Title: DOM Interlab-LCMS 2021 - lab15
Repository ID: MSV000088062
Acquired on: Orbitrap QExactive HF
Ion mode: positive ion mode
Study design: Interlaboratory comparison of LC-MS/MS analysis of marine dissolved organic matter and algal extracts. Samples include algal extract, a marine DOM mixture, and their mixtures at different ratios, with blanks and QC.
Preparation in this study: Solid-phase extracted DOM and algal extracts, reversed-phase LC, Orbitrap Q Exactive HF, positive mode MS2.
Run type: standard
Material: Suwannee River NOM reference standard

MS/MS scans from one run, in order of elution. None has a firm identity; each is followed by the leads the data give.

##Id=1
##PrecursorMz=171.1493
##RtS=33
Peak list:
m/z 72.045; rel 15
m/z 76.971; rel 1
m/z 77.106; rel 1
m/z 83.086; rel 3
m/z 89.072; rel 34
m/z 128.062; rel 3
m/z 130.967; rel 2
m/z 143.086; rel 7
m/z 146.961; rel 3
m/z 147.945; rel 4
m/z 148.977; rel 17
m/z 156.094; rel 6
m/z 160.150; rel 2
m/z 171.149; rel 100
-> Peaks explained: 89.072 C3H9N2O+, 83.086 C6H11+, 72.045 C3H6NO+. Tentatively 3-Cyclohexyl-1,1-dimethylurea, CN(C)C(=O)NC1CCCCC1 (C9H18N2O, [M+H]+).
Candidates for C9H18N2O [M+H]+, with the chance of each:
- 3-Cyclohexyl-1,1-dimethylurea, CN(C)C(=O)NC1CCCCC1 (56%)
- none of these (44%)

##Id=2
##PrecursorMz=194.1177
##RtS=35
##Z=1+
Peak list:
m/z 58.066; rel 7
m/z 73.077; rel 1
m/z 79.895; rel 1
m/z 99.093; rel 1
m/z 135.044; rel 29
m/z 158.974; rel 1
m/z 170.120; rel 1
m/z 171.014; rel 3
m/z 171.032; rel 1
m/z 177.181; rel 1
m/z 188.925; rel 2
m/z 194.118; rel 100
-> Losses from the precursor: C3H9N to 135.044. Likely formula C11H15NO2 ([M+H]+, ion C11H16NO2+). This scan alone may not settle the call.
Candidates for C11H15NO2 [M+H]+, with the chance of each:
- 1,3-Benzodioxolylbutanamine, CCC(N)Cc1ccc2c(c1)OCO2 (16%)
- CNC(C)Cc1cccc(C(=O)O)c1 (in silico) (3%)
- 3-[[ethyl(methyl)amino]methyl]benzoic acid, CCN(C)Cc1cccc(C(=O)O)c1 (3%)
- none of these (78%)

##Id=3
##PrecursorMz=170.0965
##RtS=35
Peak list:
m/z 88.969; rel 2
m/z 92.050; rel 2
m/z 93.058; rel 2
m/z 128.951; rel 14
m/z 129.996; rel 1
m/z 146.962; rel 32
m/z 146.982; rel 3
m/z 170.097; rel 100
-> Tentative composition C12H12N+.

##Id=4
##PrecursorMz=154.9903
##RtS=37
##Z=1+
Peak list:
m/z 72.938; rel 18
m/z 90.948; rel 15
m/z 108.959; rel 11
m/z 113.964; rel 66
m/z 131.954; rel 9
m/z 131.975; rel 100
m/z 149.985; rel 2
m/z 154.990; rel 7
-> Reads as inorganic or metal-containing ion.

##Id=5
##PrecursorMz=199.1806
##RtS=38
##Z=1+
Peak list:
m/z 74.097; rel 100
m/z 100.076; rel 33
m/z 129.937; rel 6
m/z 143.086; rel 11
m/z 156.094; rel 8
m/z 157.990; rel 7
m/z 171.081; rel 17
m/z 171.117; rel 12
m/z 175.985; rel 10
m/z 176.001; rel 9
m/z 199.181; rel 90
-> Likely formula C11H22N2O ([M+H]+, ion C11H23N2O+).
Candidates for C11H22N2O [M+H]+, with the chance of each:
- 3-cyclohexyl-1,1-diethylurea, CCN(CC)C(=O)NC1CCCCC1 (10%)
- none of these (90%)

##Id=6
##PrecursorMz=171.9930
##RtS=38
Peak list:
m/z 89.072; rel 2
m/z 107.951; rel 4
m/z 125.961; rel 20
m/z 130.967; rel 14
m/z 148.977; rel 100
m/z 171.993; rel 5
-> Reads as inorganic or metal-containing ion.

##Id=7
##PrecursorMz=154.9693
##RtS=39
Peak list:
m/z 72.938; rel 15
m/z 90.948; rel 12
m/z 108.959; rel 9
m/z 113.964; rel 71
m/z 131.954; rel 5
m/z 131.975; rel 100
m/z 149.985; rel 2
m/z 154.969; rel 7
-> Reads as inorganic or metal-containing ion.

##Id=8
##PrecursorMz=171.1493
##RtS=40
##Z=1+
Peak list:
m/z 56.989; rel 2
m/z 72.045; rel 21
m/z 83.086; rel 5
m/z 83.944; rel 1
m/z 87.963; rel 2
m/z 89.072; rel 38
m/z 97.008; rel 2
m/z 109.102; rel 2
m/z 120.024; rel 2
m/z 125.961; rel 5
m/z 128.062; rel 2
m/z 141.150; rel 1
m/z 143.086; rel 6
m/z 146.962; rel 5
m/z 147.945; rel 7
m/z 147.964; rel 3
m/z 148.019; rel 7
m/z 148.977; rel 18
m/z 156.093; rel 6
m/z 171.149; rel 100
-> Main product ions: 109.102 C8H13+, 89.072 C3H9N2O+, 83.086 C6H11+, 72.045 C3H6NO+. Tentatively 3-Cyclohexyl-1,1-dimethylurea, CN(C)C(=O)NC1CCCCC1 (C9H18N2O, [M+H]+).
Candidates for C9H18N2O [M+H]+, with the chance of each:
- 3-Cyclohexyl-1,1-dimethylurea, CN(C)C(=O)NC1CCCCC1 (56%)
- none of these (44%)

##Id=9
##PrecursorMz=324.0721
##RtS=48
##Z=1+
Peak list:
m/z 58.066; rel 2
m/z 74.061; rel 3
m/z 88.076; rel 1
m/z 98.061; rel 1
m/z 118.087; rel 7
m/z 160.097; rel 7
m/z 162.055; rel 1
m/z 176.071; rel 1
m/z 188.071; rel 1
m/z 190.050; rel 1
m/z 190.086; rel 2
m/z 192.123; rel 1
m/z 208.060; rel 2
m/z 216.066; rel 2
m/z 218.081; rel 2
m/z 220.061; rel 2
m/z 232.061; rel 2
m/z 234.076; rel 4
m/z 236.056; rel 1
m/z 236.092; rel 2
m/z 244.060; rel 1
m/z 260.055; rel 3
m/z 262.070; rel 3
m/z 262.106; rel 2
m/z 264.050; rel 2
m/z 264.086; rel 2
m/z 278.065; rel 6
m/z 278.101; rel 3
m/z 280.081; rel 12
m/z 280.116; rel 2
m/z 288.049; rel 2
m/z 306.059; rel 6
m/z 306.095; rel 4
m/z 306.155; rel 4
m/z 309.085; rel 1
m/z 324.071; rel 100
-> Tentative composition C14H14NO8+.

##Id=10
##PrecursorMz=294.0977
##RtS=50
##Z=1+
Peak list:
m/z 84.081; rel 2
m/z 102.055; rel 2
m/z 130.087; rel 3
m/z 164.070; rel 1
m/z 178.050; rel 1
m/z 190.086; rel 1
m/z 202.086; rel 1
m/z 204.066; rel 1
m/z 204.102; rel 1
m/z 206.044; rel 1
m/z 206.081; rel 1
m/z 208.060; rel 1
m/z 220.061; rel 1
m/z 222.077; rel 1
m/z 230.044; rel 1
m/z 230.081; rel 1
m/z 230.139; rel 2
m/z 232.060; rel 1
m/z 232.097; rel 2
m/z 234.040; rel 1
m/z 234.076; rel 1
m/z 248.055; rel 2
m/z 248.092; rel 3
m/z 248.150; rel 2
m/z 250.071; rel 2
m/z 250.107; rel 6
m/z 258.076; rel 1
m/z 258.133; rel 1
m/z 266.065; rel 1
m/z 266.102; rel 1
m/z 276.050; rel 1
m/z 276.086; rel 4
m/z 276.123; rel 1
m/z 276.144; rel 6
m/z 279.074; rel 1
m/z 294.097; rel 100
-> Tentative composition C14H16NO6+.

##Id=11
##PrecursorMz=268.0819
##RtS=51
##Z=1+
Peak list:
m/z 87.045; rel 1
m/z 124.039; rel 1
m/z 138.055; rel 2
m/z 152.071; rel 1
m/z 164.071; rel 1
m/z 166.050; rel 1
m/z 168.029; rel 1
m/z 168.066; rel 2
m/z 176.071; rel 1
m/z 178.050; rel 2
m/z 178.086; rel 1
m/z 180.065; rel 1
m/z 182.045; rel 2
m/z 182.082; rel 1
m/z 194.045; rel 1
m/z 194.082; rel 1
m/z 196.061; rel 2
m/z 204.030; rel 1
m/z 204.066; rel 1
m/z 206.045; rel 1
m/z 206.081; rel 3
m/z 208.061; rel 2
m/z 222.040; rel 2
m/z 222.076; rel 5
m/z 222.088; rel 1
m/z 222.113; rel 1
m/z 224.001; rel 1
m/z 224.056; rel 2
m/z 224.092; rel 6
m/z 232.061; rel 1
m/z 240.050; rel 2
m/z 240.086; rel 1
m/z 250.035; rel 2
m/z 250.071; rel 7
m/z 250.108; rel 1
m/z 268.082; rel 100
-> Losses from the precursor: C2H4 to 240.050, CO2 to 224.092, CH2O2 to 222.076, C2H4O2 to 208.061. Main product ions: 224.092 C11H14NO4+, 222.076 C11H12NO4+, 206.081 C11H12NO3+. Composition C12H14NO6+; not identified further.

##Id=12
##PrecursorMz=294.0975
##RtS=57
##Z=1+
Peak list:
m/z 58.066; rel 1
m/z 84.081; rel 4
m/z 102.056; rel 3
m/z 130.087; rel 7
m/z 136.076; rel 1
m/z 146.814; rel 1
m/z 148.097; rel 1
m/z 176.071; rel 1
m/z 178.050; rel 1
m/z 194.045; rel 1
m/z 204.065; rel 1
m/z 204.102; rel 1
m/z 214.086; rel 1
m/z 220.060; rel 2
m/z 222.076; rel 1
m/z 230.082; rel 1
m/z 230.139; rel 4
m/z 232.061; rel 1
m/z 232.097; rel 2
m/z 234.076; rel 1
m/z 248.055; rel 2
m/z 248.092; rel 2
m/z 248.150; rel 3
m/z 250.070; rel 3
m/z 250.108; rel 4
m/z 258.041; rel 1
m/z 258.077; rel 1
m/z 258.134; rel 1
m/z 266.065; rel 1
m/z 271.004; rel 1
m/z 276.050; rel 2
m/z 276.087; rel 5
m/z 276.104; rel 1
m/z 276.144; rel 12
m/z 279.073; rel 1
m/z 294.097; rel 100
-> Losses from the precursor: CO2 to 250.108, CH2O2 + H2O to 230.082. Tentative composition C14H16NO6+.

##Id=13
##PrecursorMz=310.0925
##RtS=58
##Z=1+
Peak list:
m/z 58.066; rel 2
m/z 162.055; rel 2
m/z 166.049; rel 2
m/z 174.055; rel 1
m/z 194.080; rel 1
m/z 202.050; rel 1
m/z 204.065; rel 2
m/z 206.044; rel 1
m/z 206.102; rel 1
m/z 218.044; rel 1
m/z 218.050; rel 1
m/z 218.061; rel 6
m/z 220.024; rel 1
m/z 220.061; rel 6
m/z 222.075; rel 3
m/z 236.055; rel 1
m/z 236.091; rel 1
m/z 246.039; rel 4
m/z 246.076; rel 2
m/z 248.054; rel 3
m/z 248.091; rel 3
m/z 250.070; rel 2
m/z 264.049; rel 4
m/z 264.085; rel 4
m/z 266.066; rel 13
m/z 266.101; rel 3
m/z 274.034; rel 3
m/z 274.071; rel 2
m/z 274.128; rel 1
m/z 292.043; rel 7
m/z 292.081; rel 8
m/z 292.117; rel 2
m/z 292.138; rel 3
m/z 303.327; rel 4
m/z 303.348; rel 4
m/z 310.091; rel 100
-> Fragments with one fitting formula: 58.066 C3H8N+. Formula: undetermined. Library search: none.

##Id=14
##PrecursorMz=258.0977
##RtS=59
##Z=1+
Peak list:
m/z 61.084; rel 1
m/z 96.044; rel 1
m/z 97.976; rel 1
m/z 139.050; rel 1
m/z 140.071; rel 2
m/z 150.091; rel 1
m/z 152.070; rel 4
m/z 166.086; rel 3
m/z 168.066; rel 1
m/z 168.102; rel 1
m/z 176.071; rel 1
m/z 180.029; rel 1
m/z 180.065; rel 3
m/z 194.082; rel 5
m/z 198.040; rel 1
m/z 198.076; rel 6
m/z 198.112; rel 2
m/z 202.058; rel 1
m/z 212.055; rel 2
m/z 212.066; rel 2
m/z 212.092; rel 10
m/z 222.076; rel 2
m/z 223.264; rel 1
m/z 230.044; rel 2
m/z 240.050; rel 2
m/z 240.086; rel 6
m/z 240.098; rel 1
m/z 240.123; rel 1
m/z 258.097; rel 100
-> Losses from the precursor: C2H4O2 to 198.076, CH2O2 + H2O to 194.082, C6H10O5 to 96.044. Fragments with one fitting formula: 139.050 C6H7N2O2+. Formula: undetermined. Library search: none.

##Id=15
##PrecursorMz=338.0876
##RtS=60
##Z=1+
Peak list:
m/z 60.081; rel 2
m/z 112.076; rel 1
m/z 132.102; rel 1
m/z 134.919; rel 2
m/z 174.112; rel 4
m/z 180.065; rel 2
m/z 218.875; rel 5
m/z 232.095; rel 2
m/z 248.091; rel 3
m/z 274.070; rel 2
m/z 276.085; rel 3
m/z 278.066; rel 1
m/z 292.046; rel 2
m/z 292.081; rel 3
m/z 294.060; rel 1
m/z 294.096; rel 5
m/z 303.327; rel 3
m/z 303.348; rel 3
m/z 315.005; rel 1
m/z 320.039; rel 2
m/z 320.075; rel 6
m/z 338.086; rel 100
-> Losses from the precursor: C2H6O to 292.046. Fragments with one fitting formula: 132.102 C6H14NO2+, 60.081 C3H10N+. Formula: undetermined. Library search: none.
